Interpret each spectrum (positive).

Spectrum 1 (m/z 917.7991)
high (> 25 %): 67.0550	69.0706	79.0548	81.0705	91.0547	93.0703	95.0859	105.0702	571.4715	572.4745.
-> Ion formula probably C57H106NO7+. The selected precursor is its M+1 isotope peak. The spectrum may be mixed. Retention 15.0 min. CE 40.

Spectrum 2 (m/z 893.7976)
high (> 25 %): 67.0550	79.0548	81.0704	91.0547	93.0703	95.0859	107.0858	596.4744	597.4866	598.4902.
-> Low-mass fragments fit 107.0858 C8H11+, 95.0859 C7H11+, 93.0703 C7H9+, 91.0547 C7H7+, 81.0704 C6H9+, 79.0548 C6H7+, 67.0550 C5H7+. Often a marker: 91.0547 (benzyl or tropylium); isomers are possible. No formula scored well. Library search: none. The spectrum may be mixed. Retention 15.1 min. CE 40.

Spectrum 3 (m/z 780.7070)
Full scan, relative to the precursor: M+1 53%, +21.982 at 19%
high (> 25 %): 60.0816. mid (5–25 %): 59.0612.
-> Ion formula probably C48H94NO6+. Retention 15.1 min. CE 40.

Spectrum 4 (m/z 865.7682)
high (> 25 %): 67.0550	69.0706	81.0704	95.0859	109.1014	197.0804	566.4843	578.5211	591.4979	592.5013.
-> Ion formula probably C53H102NO7+. The selected precursor is its M+1 isotope peak. Retention 15.1 min. CE 40.

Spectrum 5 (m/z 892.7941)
high (> 25 %): 67.0550 [C5H7+]	79.0548 [C6H7+]	81.0704 [C6H9+]	91.0546 [C7H7+]	93.0703 [C7H9+]	95.0859 [C7H11+]	105.0701 [C8H9+]	595.4707	597.4866	599.5021.
-> Ion formula probably C55H106NO7+. The spectrum may be mixed. Retention 15.1 min. CE 40.

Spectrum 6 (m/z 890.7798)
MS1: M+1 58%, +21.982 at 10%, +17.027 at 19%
high (> 25 %): 67.0550 [C5H7+]	69.0706 [C5H9+]	81.0704 [C6H9+]	95.0859 [C7H11+]	575.5023 [C37H67O4+]	577.5181 [C37H69O4+]	591.4977 [C37H67O5+]	593.5132 [C37H69O5+]	617.5137 [C39H69O5+]. mid (5–25 %): 71.0862 [C5H11+].
-> Ion formula probably C55H104NO7+. Retention 15.1 min. CE 40.

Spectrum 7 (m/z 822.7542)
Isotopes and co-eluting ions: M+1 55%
high (> 25 %): 102.1280. mid (5–25 %): 74.0971	85.1017 [C6H13+]. low (≤ 5 %): 57.0707 [C4H9+]	60.0816.
-> Ion formula probably C51H100NO6+. Retention 15.1 min. CE 40.

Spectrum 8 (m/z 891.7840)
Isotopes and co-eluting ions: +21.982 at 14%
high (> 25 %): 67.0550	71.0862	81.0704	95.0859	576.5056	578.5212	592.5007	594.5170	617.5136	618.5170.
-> Ion formula C55H104NO7+; adduct and structure open. Class: Glycerolipids. The selected precursor is its M+1 isotope peak. Retention 15.1 min. CE 40.

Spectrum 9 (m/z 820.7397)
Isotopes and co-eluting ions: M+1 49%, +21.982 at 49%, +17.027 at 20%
high (> 25 %): 74.0971. mid (5–25 %): 57.0708 [C4H9+]. low (≤ 5 %): 184.0727.
-> Ion formula probably C51H98NO6+. The call may need more than this one scan. Retention 15.1 min. CE 40.

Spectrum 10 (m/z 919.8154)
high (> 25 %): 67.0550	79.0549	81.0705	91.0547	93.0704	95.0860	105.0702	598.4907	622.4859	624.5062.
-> Low-mass fragments fit 105.0702 C8H9+, 95.0860 C7H11+, 93.0704 C7H9+, 91.0547 C7H7+, 81.0705 C6H9+, 79.0549 C6H7+, 67.0550 C5H7+. Often a marker: 91.0547 (benzyl or tropylium); isomers are possible. No formula scored well. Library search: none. The spectrum may be mixed. Retention 15.1 min. CE 40.

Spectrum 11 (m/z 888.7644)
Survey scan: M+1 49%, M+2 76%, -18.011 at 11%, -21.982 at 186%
high (> 25 %): 88.1126	116.1072	575.5027 [C37H67O4+]. mid (5–25 %): 67.0551 [C5H7+]	81.0705 [C6H9+]	84.0813	89.1158	91.0546 [C7H7+]	93.0702 [C7H9+]	95.0859 [C7H11+].
-> Ion formula C55H102NO7+; adduct and structure open. A better scan would help confirm this. Retention 15.1 min. CE 40.

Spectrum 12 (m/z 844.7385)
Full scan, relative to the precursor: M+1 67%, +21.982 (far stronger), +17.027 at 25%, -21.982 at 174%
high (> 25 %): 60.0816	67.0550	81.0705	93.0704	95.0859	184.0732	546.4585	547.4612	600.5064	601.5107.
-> Low-mass fragments fit 95.0859 C7H11+, 93.0704 C7H9+, 81.0705 C6H9+, 67.0550 C5H7+, 60.0816 C3H10N+. No formula scored well. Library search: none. Retention 15.2 min. CE 40.

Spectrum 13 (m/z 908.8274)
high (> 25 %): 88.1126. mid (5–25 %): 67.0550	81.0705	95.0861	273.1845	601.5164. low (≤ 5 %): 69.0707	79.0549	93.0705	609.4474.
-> Low-mass fragments fit 95.0861 C7H11+, 88.1126 C5H14N+, 81.0705 C6H9+, 67.0550 C5H7+. No formula scored well. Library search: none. The spectrum may be mixed. Retention 15.2 min. CE 40.

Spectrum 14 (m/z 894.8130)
high (> 25 %): 67.0550 [C5H7+]	69.0706 [C5H9+]	79.0548 [C6H7+]	81.0705 [C6H9+]	91.0547 [C7H7+]	93.0703 [C7H9+]	95.0860 [C7H11+]	574.4902	575.4943	577.5176 [C37H69O4+].
-> Ion formula probably C55H108NO7+. The spectrum may be mixed. Retention 15.2 min. CE 40.

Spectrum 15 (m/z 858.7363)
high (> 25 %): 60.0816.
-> Ion formula probably C50H100NO9+. The spectrum may be mixed. Retention 15.2 min. CE 40.

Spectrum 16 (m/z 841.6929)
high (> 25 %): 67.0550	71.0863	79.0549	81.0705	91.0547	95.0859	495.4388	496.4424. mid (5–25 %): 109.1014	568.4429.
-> Low-mass fragments fit 109.1014 C8H13+, 95.0859 C7H11+, 91.0547 C7H7+, 81.0705 C6H9+, 79.0549 C6H7+, 71.0863 C5H11+, 67.0550 C5H7+. Often a marker: 91.0547 (benzyl or tropylium); isomers are possible. No formula scored well. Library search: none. The spectrum may be mixed. Retention 15.2 min. CE 40.

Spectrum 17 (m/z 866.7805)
high (> 25 %): 67.0550 [C5H7+]	81.0705 [C6H9+]	91.0547 [C7H7+]	95.0859 [C7H11+]	521.4548. mid (5–25 %): 69.0706 [C5H9+]	71.0862 [C5H11+]	79.0548 [C6H7+]	93.0703 [C7H9+]	595.4712.
-> Ion formula probably C53H104NO7+. The spectrum may be mixed. Retention 15.2 min. CE 40.

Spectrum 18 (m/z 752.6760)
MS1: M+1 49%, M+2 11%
high (> 25 %): 57.0708 [C4H9+]	67.0550 [C5H7+]	69.0707 [C5H9+]	71.0863 [C5H11+]	81.0705 [C6H9+]	88.1127	95.0860 [C7H11+]	453.3922	479.4078	577.5186 [C37H69O4+ loss of C9H21NO2].
-> Ion formula C46H90NO6+; adduct and structure open. Class: Glycerolipids. Retention 15.3 min. CE 40.

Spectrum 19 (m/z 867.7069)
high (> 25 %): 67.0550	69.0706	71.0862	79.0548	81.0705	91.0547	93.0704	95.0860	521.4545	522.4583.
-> Low-mass fragments fit 95.0860 C7H11+, 93.0704 C7H9+, 91.0547 C7H7+, 81.0705 C6H9+, 79.0548 C6H7+, 71.0862 C5H11+, 69.0706 C5H9+, 67.0550 C5H7+. Often a marker: 91.0547 (benzyl or tropylium); isomers are possible. No formula scored well. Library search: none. The spectrum may be mixed. Retention 15.3 min. CE 40.

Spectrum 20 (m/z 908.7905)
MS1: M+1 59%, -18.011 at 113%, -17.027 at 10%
high (> 25 %): 67.0550 [C5H7+]	69.0706 [C5H9+]	81.0705 [C6H9+]	95.0860 [C7H11+]	577.5184 [C37H69O4+]	609.5081 [C37H69O6+]	635.5240 [C39H71O6+]. mid (5–25 %): 83.0861 [C6H11+]	93.0704 [C7H9+]	109.1014 [C8H13+].
-> Ion formula probably C55H106NO8+. Retention 15.3 min. CE 40.

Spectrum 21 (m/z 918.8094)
high (> 25 %): 67.0550 [C5H7+]	79.0548 [C6H7+]	81.0705 [C6H9+]	91.0547 [C7H7+]	93.0703 [C7H9+]	95.0859 [C7H11+]	573.4869 [C37H65O4+]. mid (5–25 %): 69.0706 [C5H9+]	621.4857	647.5024.
-> C57H108NO7+; most likely C57H104O7 as [M+NH4]+. No structure assigned. The spectrum may be mixed. Retention 15.3 min. CE 40.

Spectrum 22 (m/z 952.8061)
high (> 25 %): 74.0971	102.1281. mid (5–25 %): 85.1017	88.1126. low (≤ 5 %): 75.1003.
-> Low-mass fragments fit 102.1281 C6H16N+, 88.1126 C5H14N+, 85.1017 C6H13+, 74.0971 C4H12N+. No formula scored well. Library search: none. The spectrum may be mixed. Retention 15.3 min. CE 40.

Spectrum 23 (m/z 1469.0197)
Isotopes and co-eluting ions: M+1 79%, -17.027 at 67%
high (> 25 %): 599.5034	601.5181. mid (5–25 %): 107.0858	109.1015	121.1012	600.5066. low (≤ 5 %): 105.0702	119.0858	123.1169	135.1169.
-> Ion formula C81H148NO17P2+; adduct and structure open. Much of the strong signal is not assigned to this ion. Retention 15.4 min. CE 40.

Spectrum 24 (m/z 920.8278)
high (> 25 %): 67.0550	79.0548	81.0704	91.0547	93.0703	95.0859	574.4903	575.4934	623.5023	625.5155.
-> Low-mass fragments fit 95.0859 C7H11+, 93.0703 C7H9+, 91.0547 C7H7+, 81.0704 C6H9+, 79.0548 C6H7+, 67.0550 C5H7+. Often a marker: 91.0547 (benzyl or tropylium); isomers are possible. No formula scored well. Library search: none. The spectrum may be mixed. Retention 15.4 min. CE 40.

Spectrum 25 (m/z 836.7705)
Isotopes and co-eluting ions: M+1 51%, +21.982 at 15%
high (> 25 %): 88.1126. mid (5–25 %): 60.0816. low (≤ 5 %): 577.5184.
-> Ion formula probably C52H102NO6+. Class: Glycerolipids. Retention 15.4 min. CE 40.

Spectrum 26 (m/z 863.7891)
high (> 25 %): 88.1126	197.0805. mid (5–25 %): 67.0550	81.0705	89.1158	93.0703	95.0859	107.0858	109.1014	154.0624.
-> Ion formula probably C54H104NO6+. The selected precursor is its M+1 isotope peak. The spectrum may be mixed. Retention 15.4 min. CE 40.

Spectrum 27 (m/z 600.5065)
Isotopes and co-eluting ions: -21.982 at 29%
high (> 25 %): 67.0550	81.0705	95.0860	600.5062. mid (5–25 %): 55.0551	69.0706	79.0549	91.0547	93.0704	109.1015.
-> Low-mass fragments fit 109.1015 C8H13+, 95.0860 C7H11+, 93.0704 C7H9+, 91.0547 C7H7+, 81.0705 C6H9+, 79.0549 C6H7+, 69.0706 C5H9+, 67.0550 C5H7+, 55.0551 C4H7+. Often a marker: 91.0547 (benzyl or tropylium); isomers are possible. No formula scored well. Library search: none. Retention 15.5 min. CE 40.

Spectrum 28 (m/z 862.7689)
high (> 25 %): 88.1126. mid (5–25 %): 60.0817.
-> Ion formula probably C54H102NO6+. The selected precursor is its M+2 isotope peak. The spectrum may be mixed. Retention 15.5 min. CE 40.

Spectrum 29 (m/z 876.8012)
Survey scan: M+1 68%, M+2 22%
high (> 25 %): 102.1281. mid (5–25 %): 74.0971	85.1017 [C6H13+]. low (≤ 5 %): 75.1004.
-> Ion formula probably C55H106NO6+. Class: Glycerolipids. Retention 15.5 min. CE 40.

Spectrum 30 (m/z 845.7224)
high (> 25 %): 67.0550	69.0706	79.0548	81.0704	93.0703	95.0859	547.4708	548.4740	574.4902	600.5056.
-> Low-mass fragments fit 95.0859 C7H11+, 93.0703 C7H9+, 81.0704 C6H9+, 79.0548 C6H7+, 69.0706 C5H9+, 67.0550 C5H7+. No formula scored well. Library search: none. The spectrum may be mixed. Retention 15.5 min. CE 40.

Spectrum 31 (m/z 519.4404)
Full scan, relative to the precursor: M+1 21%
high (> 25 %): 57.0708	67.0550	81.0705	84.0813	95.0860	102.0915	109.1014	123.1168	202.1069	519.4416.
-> Low-mass fragments fit 123.1168 C9H15+, 109.1014 C8H13+, 95.0860 C7H11+, 84.0813 C5H10N+, 81.0705 C6H9+, 67.0550 C5H7+, 57.0708 C4H9+. Often a marker: 84.0813 (lysine or pipecolate immonium); isomers are possible. Ranked ion formulas (unconfirmed): C27H60N4O3P+ (score 0.30, explains 100%). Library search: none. Retention 15.5 min. CE 40.

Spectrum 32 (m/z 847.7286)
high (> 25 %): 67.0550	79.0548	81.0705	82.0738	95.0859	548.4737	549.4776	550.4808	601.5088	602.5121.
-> Low-mass fragments fit 95.0859 C7H11+, 81.0705 C6H9+, 79.0548 C6H7+, 67.0550 C5H7+. No formula scored well. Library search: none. The spectrum may be mixed. Retention 15.5 min. CE 40.

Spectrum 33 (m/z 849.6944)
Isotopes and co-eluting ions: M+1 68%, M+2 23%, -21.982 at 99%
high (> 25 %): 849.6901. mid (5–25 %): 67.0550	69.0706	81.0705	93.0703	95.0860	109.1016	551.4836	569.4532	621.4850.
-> Low-mass fragments fit 109.1016 C8H13+, 95.0860 C7H11+, 93.0703 C7H9+, 81.0705 C6H9+, 69.0706 C5H9+, 67.0550 C5H7+. No formula scored well. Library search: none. Retention 15.5 min. CE 40.

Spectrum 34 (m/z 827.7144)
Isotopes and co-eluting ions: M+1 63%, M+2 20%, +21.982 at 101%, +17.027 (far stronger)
high (> 25 %): 67.0550 [C5H7+]	69.0706 [C5H9+]	79.0548 [C6H7+]	81.0704 [C6H9+]	93.0703 [C7H9+]	95.0859 [C7H11+]	109.1014 [C8H13+]	261.2207 [C18H29O+]	599.5027 [C39H67O4+]	827.7092 [precursor].
-> Ion formula probably C53H95O6+. Retention 15.5 min. CE 40.

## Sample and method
Sample origin: Mus musculus
Instrument: Thermo Q Exactive Plus Orbitrap
Genotype: Fgf21 floxed control (wild type)
Method: positive ion mode, reversed phase C18
Material: heart
Time: 2 weeks post-surgery
Treatment: sham surgery (control)
Project: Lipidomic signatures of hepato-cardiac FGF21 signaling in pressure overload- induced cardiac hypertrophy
